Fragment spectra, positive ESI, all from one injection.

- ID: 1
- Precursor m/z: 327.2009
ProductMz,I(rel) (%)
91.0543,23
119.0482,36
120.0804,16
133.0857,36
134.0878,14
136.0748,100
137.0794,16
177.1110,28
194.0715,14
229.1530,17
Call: Fragments with one fitting formula: 91.0543 C7H7+. Ranked ion formulas (unconfirmed): C15H27N4O4+ (72% of fragment height). Retention 2.6 min.

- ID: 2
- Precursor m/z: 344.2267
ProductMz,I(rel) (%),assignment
120.0819,9,
122.0671,9,
129.1045,10,
133.0846,100,C6H13O3+
177.1116,36,C8H17O4+ (C6H17NO4 lost)
187.1071,8,
221.1369,11,
222.1193,9,
239.1491,9,C10H23O6+ (C4H11NO2 lost)
283.1722,20,C12H27O7+ (C2H7NO lost)
Call: Tentatively heptaethylene glycol, OCCOCCOCCOCCOCCOCCOCCO (C14H30O8, [M+NH4]+). Retention 2.6 min.
Chance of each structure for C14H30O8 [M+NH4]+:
  heptaethylene glycol, OCCOCCOCCOCCOCCOCCOCCO, p=58%
  none of these, p=42%

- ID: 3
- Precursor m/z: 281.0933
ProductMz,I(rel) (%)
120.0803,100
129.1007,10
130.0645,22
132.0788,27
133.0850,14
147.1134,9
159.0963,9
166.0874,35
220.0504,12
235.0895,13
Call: Fragments with one fitting formula: 130.0645 C9H8N+. Retention 2.7 min.

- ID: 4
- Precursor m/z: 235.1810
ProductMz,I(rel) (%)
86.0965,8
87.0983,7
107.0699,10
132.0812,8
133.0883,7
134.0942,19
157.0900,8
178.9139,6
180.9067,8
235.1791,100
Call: Fragments with one fitting formula: 132.0812 C9H10N+, 86.0965 C5H12N+. Retention 2.8 min.

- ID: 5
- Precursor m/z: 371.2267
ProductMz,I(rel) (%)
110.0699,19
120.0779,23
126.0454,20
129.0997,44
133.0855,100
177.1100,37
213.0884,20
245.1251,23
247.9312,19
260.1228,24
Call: Ion formula probably C16H35O9+. A better scan would help confirm this. Much of the strong signal is not assigned to this ion. Retention 2.9 min.

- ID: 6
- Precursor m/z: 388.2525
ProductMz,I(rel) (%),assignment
110.0700,25,
115.9588,14,
129.1020,31,
133.0850,100,C6H13O3+
177.1112,50,C8H17O4+
181.1103,15,
187.0690,24,
221.1374,21,
239.1468,15,C10H23O6+ (C6H15NO3 lost)
371.2239,18,C16H35O9+ (NH3 lost)
Call: [M+NH4]+ of C16H34O9, probably Octaethylene glycol, OCCOCCOCCOCCOCCOCCOCCOCCO. Retention 2.9 min.
Chance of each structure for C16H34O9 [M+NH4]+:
  Octaethylene glycol, OCCOCCOCCOCCOCCOCCOCCOCCO, p=81%
  none of these, p=19%

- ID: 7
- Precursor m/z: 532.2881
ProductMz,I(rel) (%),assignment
112.0852,9,C5H10N3+
158.0913,15,C6H12N3O2+
173.1282,9,C8H17N2O2+
174.0569,9,C7H12NO2S+
175.1181,46,C6H15N4O2+
186.1249,9,
229.1286,23,C9H17N4O3+
287.1398,19,
342.2126,13,
532.2880,100,precursor
Call: Ion formula probably C22H42N7O6S+. Retention 2.9 min.

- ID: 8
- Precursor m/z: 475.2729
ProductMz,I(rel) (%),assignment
116.0697,20,C5H10NO2+
171.0766,23,C7H11N2O3+
175.1167,22,C6H15N4O2+
184.1349,25,
197.1297,20,
211.1421,40,C11H19N2O2+
229.1537,100,C11H21N2O3+
255.1389,23,C17H19O2+
257.1500,24,C12H21N2O4+
272.1697,23,
Call: Ion formula probably C21H39N4O8+. The call may need more than this one scan. Retention 2.9 min.

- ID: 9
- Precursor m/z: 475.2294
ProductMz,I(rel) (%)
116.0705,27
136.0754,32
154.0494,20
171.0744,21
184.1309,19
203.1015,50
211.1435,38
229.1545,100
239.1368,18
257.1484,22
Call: Fragments with one fitting formula: 116.0705 C5H10NO2+. Retention 3.0 min.

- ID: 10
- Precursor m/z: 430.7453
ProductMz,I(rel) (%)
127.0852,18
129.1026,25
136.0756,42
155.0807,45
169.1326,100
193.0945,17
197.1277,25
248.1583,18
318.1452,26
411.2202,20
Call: No annotation. Retention 3.0 min.

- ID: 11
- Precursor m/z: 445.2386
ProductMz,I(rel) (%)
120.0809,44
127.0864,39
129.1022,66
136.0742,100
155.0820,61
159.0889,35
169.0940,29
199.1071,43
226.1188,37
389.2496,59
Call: Unknown. Retention 3.1 min.

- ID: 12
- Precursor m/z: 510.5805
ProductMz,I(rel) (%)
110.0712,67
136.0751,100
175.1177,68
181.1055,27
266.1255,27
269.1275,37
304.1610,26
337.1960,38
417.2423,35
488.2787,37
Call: Not annotated. Retention 3.2 min.

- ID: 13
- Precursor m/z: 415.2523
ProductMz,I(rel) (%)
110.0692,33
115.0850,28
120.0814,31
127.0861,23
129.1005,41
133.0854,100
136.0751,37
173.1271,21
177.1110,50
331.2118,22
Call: Fragments with one fitting formula: 115.0850 C5H11N2O+. Retention 3.2 min.

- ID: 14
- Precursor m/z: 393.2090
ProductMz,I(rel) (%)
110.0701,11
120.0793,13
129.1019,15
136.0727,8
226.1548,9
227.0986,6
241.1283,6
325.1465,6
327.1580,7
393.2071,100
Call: Mass differences fit C5H8 to 325.1465. Retention 3.2 min.

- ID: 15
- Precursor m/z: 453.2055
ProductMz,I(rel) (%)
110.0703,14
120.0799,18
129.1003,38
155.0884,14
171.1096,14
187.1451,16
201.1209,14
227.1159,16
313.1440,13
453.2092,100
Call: No annotation. Retention 3.2 min.

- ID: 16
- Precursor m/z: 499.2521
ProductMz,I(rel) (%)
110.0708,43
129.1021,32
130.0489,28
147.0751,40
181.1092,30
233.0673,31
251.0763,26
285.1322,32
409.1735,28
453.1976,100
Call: Fragments with one fitting formula: 147.0751 C5H11N2O3+. Retention 3.3 min.

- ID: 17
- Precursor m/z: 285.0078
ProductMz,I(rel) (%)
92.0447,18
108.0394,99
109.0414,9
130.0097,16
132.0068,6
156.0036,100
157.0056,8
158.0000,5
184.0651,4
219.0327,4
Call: Ion formula probably C9H9N4O3S2+. Retention 3.4 min.

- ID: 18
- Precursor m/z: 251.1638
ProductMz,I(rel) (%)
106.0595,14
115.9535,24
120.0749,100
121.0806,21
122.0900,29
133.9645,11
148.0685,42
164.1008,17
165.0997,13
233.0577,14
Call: Not annotated. Retention 3.4 min.

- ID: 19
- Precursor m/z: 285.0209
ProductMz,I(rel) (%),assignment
92.0489,15,C6H6N+ (C4H4ClN3O2S lost)
108.0444,100,C6H6NO+ (C4H4ClN3OS lost)
109.0464,8,
130.0160,14,C4H5ClN3+ (C6H5NO2S lost)
156.0110,85,C6H6NO2S+ (C4H4ClN3 lost)
157.0131,5,
Call: [M+H]+ of C10H9ClN4O2S, probably Sulfachloropyridazine, Nc1ccc(S(=O)(=O)Nc2ccc(Cl)nn2)cc1. Class: Benzene and substituted derivatives. Retention 3.6 min.
Chance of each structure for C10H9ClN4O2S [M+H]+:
  Sulfachloropyridazine, Nc1ccc(S(=O)(=O)Nc2ccc(Cl)nn2)cc1, p=78%
  Sulfaclozine, Nc1ccc(S(=O)(=O)Nc2cncc(Cl)n2)cc1, p=4%
  none of these, p=18%

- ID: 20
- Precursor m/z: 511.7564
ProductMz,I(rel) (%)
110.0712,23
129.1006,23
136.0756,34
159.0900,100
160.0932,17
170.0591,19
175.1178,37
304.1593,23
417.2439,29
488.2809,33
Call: No confident match or formula. Retention 3.7 min.

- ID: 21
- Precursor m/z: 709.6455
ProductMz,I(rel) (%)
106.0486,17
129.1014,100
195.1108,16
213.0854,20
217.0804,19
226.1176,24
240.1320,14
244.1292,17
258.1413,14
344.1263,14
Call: Fragments with one fitting formula: 106.0486 C3H8NO3+. Ranked ion formulas (unconfirmed): C43H85N2O5+ (79% of fragment height). Retention 3.7 min.

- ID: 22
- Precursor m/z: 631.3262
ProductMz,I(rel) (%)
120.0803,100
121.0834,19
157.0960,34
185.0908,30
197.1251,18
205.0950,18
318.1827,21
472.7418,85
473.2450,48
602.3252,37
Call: Unassigned. Retention 3.7 min.

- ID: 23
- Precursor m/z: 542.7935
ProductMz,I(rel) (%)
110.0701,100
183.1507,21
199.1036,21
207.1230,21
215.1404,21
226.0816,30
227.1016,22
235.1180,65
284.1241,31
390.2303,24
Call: Unknown. Retention 3.7 min.

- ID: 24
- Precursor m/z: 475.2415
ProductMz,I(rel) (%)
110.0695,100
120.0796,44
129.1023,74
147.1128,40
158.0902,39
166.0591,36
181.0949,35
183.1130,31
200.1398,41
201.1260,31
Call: No confident match or formula. Retention 3.8 min.

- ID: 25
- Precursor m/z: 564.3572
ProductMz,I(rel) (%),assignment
110.0709,30,
120.0804,39,
133.0854,100,C6H13O3+
136.0754,70,
166.0861,31,C9H12NO2+
177.1119,68,C8H17O4+
201.1243,22,
253.0906,27,C9H17O8+
382.1323,26,
547.3290,24,C24H51O13+ (NH3 lost)
Call: Ion formula probably C24H54NO13+. Retention 3.8 min.

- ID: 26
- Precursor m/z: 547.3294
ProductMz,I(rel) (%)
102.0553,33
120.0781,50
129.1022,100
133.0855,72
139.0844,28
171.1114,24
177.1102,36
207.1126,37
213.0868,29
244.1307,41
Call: Fragments with one fitting formula: 102.0553 C4H8NO2+. Retention 3.8 min.

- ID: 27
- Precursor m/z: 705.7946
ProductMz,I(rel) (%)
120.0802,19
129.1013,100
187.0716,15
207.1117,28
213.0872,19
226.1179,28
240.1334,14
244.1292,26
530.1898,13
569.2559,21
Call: No confident match or formula. Retention 3.8 min.

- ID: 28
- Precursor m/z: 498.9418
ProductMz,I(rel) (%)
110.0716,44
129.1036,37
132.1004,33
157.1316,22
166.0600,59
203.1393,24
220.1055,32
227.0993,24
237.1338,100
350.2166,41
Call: No confident match or formula. Retention 3.8 min.

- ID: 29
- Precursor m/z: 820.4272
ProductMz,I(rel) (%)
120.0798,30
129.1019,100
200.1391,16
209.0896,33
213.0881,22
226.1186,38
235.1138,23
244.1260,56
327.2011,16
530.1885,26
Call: No confident match or formula. Retention 3.8 min.

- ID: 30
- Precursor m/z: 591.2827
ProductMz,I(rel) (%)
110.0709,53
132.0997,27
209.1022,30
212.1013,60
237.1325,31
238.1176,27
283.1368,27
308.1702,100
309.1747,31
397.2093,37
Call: Unknown. Retention 3.8 min.

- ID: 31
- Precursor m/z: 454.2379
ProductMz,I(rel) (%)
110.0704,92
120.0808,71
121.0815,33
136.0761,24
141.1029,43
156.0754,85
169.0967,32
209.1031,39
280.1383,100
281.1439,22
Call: Fragments with one fitting formula: 141.1029 C7H13N2O+, 136.0761 C8H10NO+. Retention 3.9 min.

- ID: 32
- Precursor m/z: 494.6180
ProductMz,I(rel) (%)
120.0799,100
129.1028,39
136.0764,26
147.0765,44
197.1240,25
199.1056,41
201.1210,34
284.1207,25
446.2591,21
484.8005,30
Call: Unknown. Retention 3.9 min.

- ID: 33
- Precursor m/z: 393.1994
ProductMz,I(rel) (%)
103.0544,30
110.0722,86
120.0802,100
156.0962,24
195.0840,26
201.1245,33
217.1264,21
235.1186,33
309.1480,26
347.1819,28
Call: Fragments with one fitting formula: 103.0544 C8H7+. Retention 3.9 min.

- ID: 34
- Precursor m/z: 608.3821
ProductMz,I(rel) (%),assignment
110.0698,29,
120.0835,26,
129.1003,32,
133.0864,100,C6H13O3+
136.0755,34,
147.1114,24,
177.1104,100,C8H17O4+
226.1158,31,
227.1013,28,
591.3578,43,C26H55O14+ (NH3 lost)
Call: Ion formula C26H58NO14+; adduct and structure open. A better scan would help confirm this. Retention 3.9 min.

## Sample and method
Sample origin: Homo sapiens
Instrument: maXis
Study design: Human gastrointestinal mucosal biopsies and stool were profiled by untargeted LC-MS metabolomics. Aqueous and organic extraction fractions were measured separately.
Method: aqueous extract, maXis
Material: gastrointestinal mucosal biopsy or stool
Data set: Human dataset
Repository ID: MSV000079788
